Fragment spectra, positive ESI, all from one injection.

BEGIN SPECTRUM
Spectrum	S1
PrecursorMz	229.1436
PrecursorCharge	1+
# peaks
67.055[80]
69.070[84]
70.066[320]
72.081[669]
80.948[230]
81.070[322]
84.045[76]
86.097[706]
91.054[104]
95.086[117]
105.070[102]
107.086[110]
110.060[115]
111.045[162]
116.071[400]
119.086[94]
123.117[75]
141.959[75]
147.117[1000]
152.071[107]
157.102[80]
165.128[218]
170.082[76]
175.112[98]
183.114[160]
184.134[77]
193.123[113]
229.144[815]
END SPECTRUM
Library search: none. Formula: undetermined. Losses from the precursor: 2 H2O to 193.123, CH2O2 + H2O to 165.128. Fragments with one fitting formula: 170.082 C8H12NO3+, 165.128 C11H17O+, 123.117 C9H15+, 111.045 C6H7O2+, 107.086 C8H11+, 95.086 C7H11+, 86.097 C5H12N+, 81.070 C6H9+, 72.081 C4H10N+, 70.066 C4H8N+, 69.070 C5H9+, 67.055 C5H7+. Often a marker: 86.097 (leucine or isoleucine immonium), 70.066 (proline immonium); isomers are possible. tR 10 s.

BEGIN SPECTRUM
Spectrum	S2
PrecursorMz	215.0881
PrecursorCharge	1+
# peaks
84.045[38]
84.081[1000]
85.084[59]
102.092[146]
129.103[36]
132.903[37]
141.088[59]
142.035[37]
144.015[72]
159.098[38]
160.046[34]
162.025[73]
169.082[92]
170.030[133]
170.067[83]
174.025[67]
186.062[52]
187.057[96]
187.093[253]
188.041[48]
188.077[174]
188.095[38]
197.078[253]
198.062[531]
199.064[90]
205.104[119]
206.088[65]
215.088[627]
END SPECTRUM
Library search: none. Formula: undetermined. Losses from the precursor: NH3 to 198.062, H2O to 197.078, HCN to 188.077, CO to 187.093. tR 13 s.

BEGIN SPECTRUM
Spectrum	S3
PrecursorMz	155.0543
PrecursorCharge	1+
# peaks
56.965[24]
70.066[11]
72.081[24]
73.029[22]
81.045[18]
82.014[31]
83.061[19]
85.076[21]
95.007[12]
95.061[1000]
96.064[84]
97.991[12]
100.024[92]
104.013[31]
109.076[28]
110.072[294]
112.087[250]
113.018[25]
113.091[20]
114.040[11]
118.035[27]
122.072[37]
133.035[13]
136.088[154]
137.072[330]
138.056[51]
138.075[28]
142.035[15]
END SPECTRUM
Tentative composition C3H8N4NaO2+. The call may need more than this one scan. Some main peaks are unassigned, so the spectrum may be mixed. tR 18 s.

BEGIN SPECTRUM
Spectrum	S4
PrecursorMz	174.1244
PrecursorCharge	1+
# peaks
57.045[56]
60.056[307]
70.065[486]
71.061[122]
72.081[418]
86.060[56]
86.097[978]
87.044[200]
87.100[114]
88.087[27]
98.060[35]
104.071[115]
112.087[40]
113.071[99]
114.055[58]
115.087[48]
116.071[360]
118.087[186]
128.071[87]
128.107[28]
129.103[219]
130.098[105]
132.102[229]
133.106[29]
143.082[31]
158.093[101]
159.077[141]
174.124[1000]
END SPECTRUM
C7H16N3O2+; most likely C7H15N3O2 as [M+H]+. No structure assigned. Estimated probability 0.88. tR 22 s.
Peaks:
- 57.045 = C2H5N2+
- 70.065 = C4H8N+
- 71.061 = C3H7N2+
- 72.081 = C4H10N+
- 86.060 = C4H8NO+ loss of C3H8N2O
- 86.097 = C5H12N+ loss of C2H4N2O2
- 87.044 = C4H7O2+ loss of C3H9N3
- 104.071 = C4H10NO2+ loss of C3H6N2
- 112.087 = C5H10N3+ loss of C2H6O2
- 113.071 = C5H9N2O+ loss of C2H7NO
- 114.055 = C5H8NO2+ loss of C2H8N2
- 115.087 = C5H11N2O+ loss of C2H5NO
- 116.071 = C5H10NO2+ loss of C2H6N2
- 118.087 = C5H12NO2+ loss of C2H4N2
- 128.071 = C6H10NO2+ loss of CH6N2
- 129.103 = C6H13N2O+ loss of CH3NO
- 130.098 = C5H12N3O+ loss of C2H4O
- 132.102 = C6H14NO2+ loss of CH2N2
- 158.093 = C6H12N3O2+ loss of CH4
- 174.124 = precursor

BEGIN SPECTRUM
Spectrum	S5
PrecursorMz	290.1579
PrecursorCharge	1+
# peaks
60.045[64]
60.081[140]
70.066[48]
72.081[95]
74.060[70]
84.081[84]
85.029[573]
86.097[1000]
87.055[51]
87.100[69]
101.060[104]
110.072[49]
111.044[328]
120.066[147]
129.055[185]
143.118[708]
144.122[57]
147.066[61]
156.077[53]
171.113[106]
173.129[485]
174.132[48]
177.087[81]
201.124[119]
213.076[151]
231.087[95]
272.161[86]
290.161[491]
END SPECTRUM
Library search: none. Formula: undetermined. Fragments with one fitting formula: 173.129 C8H17N2O2+, 171.113 C8H15N2O2+, 156.077 C6H10N3O2+, 143.118 C7H15N2O+, 120.066 C4H10NO3+, 87.055 C3H7N2O+, 86.097 C5H12N+, 85.029 C4H5O2+, 84.081 C5H10N+, 74.060 C3H8NO+, 72.081 C4H10N+, 60.081 C3H10N+, 60.045 C2H6NO+. Often a marker: 86.097 (leucine or isoleucine immonium), 85.029 (the acylcarnitine marker); isomers are possible. tR 35 s.

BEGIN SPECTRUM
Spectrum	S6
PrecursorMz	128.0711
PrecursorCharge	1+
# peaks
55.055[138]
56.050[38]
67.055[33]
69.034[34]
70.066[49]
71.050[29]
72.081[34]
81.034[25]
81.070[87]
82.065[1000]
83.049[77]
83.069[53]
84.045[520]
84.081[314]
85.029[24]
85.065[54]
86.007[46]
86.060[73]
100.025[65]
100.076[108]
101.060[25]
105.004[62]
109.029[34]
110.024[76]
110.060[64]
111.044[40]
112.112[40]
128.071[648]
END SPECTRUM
C6H10NO2+; most likely C6H9NO2 as [M+H]+. No structure assigned. Estimated probability 0.77. tR 40 s.
Peaks:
- 55.055 = C4H7+ loss of C2H3NO2
- 70.066 = C4H8N+ loss of C2H2O2
- 82.065 = C5H8N+ loss of CH2O2
- 83.049 = C5H7O+ loss of CH3NO
- 84.045 = C4H6NO+ loss of C2H4O
- 84.081 = C5H10N+ loss of CO2
- 85.065 = C5H9O+ loss of HNCO
- 86.060 = C4H8NO+ loss of C2H2O
- 100.076 = C5H10NO+ loss of CO
- 110.060 = C6H8NO+ loss of H2O
- 128.071 = precursor
Ranked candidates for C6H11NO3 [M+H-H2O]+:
- Allysine, NC(CCCC=O)C(=O)O: 0.10
- 5-oxo-norleucine, CC(=O)CCC(N)C(=O)O: 0.05
- none of these: 0.85

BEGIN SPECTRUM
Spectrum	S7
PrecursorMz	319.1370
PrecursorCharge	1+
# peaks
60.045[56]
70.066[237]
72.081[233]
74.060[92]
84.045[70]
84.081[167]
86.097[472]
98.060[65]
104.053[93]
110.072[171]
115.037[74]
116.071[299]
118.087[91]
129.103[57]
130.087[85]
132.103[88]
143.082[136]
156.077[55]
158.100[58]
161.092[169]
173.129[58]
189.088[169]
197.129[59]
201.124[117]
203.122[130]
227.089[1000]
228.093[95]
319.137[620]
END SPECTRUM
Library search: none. Formula: undetermined. Fragments with one fitting formula: 173.129 C8H17N2O2+, 161.092 C6H13N2O3+, 156.077 C6H10N3O2+, 143.082 C6H11N2O2+, 132.103 C6H14NO2+, 130.087 C6H12NO2+, 129.103 C6H13N2O+, 118.087 C5H12NO2+, 116.071 C5H10NO2+, 110.072 C5H8N3+, 98.060 C5H8NO+, 86.097 C5H12N+, 84.081 C5H10N+, 84.045 C4H6NO+, 74.060 C3H8NO+, 72.081 C4H10N+, 70.066 C4H8N+, 60.045 C2H6NO+. Often a marker: 110.072 (histidine immonium), 86.097 (leucine or isoleucine immonium), 84.081 (lysine or pipecolate immonium); isomers are possible. tR 42 s.

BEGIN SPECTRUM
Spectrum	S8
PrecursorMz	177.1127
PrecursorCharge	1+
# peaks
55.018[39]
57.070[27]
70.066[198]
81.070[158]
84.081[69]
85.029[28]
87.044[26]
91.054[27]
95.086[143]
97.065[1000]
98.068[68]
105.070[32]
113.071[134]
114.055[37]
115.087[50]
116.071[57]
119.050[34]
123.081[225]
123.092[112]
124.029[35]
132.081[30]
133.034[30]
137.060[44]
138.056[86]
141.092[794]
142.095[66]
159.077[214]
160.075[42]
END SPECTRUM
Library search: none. Formula: undetermined. Losses from the precursor: 2 H2O to 141.092, 3 H2O to 123.081. Fragments with one fitting formula: 123.092 C7H11N2+, 116.071 C5H10NO2+, 115.087 C5H11N2O+, 84.081 C5H10N+, 70.066 C4H8N+. Often a marker: 70.066 (proline immonium); isomers are possible. tR 44 s.

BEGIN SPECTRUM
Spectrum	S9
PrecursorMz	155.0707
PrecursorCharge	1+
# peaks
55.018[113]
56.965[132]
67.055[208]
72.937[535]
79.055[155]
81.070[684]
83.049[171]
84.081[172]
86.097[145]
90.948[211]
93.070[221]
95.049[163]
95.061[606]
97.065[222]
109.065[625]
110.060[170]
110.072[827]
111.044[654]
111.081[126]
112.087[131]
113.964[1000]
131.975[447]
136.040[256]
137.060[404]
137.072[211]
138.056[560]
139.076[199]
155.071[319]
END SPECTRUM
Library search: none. Formula: undetermined. Losses from the precursor: H2O to 137.060, CH2O2 to 109.065, C2H4O2 to 95.049, C2H2O3 to 81.070. Fragments with one fitting formula: 139.076 C8H11O2+, 137.060 C8H9O2+, 111.081 C7H11O+, 111.044 C6H7O2+, 110.072 C5H8N3+, 110.060 C6H8NO+, 109.065 C7H9O+, 97.065 C6H9O+, 95.061 C5H7N2+, 95.049 C6H7O+, 93.070 C7H9+, 83.049 C5H7O+, 81.070 C6H9+, 79.055 C6H7+, 67.055 C5H7+, 55.018 C3H3O+. Often a marker: 110.072 (histidine immonium); isomers are possible. tR 46 s.

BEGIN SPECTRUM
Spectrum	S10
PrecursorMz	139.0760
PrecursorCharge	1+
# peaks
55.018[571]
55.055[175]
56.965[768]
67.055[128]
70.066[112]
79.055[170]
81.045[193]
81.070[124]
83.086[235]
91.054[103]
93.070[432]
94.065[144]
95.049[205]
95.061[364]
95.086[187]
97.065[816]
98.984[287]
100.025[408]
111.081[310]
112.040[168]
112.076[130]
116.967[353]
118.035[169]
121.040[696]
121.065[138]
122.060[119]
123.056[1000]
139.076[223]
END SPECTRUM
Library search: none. Formula: undetermined. Losses from the precursor: CO to 111.081, C2H2O to 97.065, CO2 to 95.086, CH2O2 to 93.070. Fragments with one fitting formula: 123.056 C6H7N2O+, 121.065 C8H9O+, 111.081 C7H11O+, 97.065 C6H9O+, 95.086 C7H11+, 95.061 C5H7N2+, 95.049 C6H7O+, 94.065 C6H8N+, 93.070 C7H9+, 91.054 C7H7+, 83.086 C6H11+, 81.070 C6H9+, 81.045 C4H5N2+, 79.055 C6H7+, 70.066 C4H8N+, 67.055 C5H7+, 55.055 C4H7+, 55.018 C3H3O+. tR 50 s.

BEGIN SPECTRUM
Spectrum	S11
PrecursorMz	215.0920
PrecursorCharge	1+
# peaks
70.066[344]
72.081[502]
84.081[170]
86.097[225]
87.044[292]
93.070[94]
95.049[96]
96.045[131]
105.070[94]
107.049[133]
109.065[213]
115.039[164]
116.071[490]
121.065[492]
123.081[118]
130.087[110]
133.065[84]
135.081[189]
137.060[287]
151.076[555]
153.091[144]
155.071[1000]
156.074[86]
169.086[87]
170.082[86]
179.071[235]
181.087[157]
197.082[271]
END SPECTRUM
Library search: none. Formula: undetermined. Losses from the precursor: H2O to 197.082, 2 H2O to 179.071, C2H4O2 to 155.071, CH2O2 + H2O to 151.076. Fragments with one fitting formula: 170.082 C8H12NO3+, 155.071 C8H11O3+, 137.060 C8H9O2+, 135.081 C9H11O+, 123.081 C8H11O+, 121.065 C8H9O+, 115.039 C5H7O3+, 109.065 C7H9O+, 107.049 C7H7O+, 105.070 C8H9+, 96.045 C5H6NO+, 95.049 C6H7O+, 93.070 C7H9+, 87.044 C4H7O2+, 84.081 C5H10N+, 72.081 C4H10N+, 70.066 C4H8N+. Often a marker: 84.081 (lysine or pipecolate immonium), 70.066 (proline immonium); isomers are possible. tR 52 s.

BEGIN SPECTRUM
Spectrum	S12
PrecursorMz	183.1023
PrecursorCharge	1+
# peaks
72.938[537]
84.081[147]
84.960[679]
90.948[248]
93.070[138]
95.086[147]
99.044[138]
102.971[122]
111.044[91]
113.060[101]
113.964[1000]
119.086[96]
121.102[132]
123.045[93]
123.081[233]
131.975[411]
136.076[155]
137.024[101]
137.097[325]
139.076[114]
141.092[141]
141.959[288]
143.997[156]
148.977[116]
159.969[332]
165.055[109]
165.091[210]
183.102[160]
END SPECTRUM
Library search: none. Formula: undetermined. Losses from the precursor: H2O to 165.091, C2H2O to 141.092, CH2O2 to 137.097, C2H4O2 to 123.081. Fragments with one fitting formula: 141.092 C8H13O2+, 139.076 C8H11O2+, 137.097 C9H13O+, 136.076 C8H10NO+, 123.081 C8H11O+, 123.045 C7H7O2+, 119.086 C9H11+, 113.060 C6H9O2+, 111.044 C6H7O2+, 99.044 C5H7O2+, 95.086 C7H11+, 93.070 C7H9+. Often a marker: 136.076 (tyrosine immonium); isomers are possible. tR 62 s.

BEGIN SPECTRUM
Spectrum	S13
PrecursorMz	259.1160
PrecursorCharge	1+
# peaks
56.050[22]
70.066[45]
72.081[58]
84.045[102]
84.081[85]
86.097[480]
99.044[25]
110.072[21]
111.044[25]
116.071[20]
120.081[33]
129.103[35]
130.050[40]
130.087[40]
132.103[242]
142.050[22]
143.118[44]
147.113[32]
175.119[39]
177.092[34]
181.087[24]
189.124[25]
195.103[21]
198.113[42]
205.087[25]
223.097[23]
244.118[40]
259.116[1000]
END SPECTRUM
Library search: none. Formula: undetermined. Fragments with one fitting formula: 147.113 C6H15N2O2+, 143.118 C7H15N2O+, 130.087 C6H12NO2+, 129.103 C6H13N2O+, 120.081 C8H10N+, 111.044 C6H7O2+, 99.044 C5H7O2+, 86.097 C5H12N+, 84.081 C5H10N+, 84.045 C4H6NO+, 72.081 C4H10N+, 70.066 C4H8N+. Often a marker: 86.097 (leucine or isoleucine immonium), 84.081 (lysine or pipecolate immonium), 84.045 (glutamate or glutamine fragment); isomers are possible. tR 70 s.

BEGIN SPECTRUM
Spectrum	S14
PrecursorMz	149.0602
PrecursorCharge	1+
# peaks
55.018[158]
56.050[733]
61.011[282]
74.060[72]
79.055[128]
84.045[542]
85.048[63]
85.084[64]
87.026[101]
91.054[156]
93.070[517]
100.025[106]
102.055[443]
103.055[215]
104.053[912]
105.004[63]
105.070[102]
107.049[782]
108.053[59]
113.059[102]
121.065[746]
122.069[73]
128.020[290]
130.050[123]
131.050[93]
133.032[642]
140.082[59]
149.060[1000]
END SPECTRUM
Tentative composition C9H9O2+. Possibly formed in the source. Some main peaks are unassigned, so the spectrum may be mixed. tR 76 s.

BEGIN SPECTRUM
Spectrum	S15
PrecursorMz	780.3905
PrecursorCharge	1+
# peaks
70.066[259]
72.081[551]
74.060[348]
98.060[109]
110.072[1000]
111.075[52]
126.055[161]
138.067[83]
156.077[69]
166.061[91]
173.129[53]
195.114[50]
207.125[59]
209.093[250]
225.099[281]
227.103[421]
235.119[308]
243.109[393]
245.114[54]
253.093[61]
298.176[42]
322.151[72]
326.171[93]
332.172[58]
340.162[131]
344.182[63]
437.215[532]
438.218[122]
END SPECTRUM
Tentative composition C34H54N9O12+. Estimated probability 0.69. tR 91 s.
Peaks:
- 70.066 = C4H8N+
- 72.081 = C4H10N+
- 74.060 = C3H8NO+
- 98.060 = C5H8NO+
- 110.072 = C5H8N3+
- 126.055 = C6H8NO2+
- 138.067 = C6H8N3O+
- 156.077 = C6H10N3O2+
- 166.061 = C7H8N3O2+
- 173.129 = C8H17N2O2+
- 195.114 = C10H15N2O2+
- 207.125 = C10H15N4O+
- 209.093 = C10H13N2O3+
- 227.103 = C10H15N2O4+
- 298.176 = C14H24N3O4+
- 326.171 = C15H24N3O5+
- 344.182 = C15H26N3O6+
Ranked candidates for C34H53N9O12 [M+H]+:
- CC(=O)NC(C(=O)NC(C(=O)NC(C(=O)N1CCCC1C(=O)N1CCCC1C(=O)NC(Cc1cnc[nH]1)C(=O)NC(CO)C(=O)O)C(C)C)C(C)O)C(C)O (in silico): 0.16
- none of these: 0.84

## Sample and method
Organism or sample type: Mus musculus
MS platform: Q-Exactive
Study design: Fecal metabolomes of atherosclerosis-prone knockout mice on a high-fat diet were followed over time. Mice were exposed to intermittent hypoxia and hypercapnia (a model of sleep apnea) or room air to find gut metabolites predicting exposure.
Material: feces
Data set: assorted dataset
